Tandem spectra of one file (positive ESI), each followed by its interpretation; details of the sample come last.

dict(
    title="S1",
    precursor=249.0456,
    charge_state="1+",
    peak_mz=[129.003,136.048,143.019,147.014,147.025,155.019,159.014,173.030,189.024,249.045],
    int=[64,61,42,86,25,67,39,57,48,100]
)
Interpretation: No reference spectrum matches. No confident formula. Losses from the precursor: C2H4O2 to 189.024. Eluted at 0.3 min.

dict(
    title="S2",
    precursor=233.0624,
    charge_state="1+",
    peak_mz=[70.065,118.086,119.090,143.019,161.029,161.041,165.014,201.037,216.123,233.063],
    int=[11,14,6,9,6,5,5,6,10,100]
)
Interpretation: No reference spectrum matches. No confident formula. Losses from the precursor: CH4O to 201.037. Eluted at 0.3 min.

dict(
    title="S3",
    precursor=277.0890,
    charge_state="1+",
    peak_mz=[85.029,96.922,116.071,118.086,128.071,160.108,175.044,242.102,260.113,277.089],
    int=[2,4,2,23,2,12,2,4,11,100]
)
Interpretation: Composition C9H18NaO8+; not identified further. This scan alone may not settle the call. Eluted at 0.3 min.

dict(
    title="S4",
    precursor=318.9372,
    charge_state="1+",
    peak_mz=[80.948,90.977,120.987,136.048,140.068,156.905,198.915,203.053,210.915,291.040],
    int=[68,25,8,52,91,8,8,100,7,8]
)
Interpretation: Reads as inorganic or metal-containing ion. This scan alone may not settle the call. Estimated probability 0.77. Eluted at 0.3 min.

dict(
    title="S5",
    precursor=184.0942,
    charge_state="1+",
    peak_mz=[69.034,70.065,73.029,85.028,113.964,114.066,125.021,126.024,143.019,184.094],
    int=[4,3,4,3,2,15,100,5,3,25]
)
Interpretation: Likely Carnitine, C[N+](C)(C)CC(O)CC(=O)O (C7H15NO3, [M+Na]+). This scan alone may not settle the call. Estimated probability 0.72. Eluted at 0.3 min.
Ranked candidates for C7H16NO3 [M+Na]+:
0.72 Carnitine, C[N+](C)(C)CC(O)CC(=O)O
0.28 none of these
Annotated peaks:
125.021 = C4H6NaO3+
184.094 = C7H15NNaO3+ precursor

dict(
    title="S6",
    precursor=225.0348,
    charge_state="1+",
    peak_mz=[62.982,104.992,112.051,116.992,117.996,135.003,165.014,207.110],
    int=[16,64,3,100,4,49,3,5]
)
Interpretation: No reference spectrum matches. Ranked ion formulas (unconfirmed): C7H14O4PS+ 0.10. Losses from the precursor: C6H10O5 to 62.982. Eluted at 0.3 min.

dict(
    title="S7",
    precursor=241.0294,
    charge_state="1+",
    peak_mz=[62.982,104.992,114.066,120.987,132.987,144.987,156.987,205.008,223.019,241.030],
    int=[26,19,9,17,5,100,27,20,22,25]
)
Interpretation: Ion formula probably C17H5O2+. Possibly formed in the source. Much of the strong signal is not assigned to this ion. Eluted at 0.3 min.

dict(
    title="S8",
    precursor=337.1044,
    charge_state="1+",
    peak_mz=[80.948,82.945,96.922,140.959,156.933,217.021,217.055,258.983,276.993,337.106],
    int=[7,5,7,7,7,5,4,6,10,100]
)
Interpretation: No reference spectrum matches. No confident formula. Eluted at 0.3 min.

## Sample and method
Organism: Homo sapiens
Mass spectrometer: Q Exactive
Sample: extract: ethanol-water (9:1); material: feces; time: day 2; method: C18 reverse phase, positive ESI, Q Exactive
Repository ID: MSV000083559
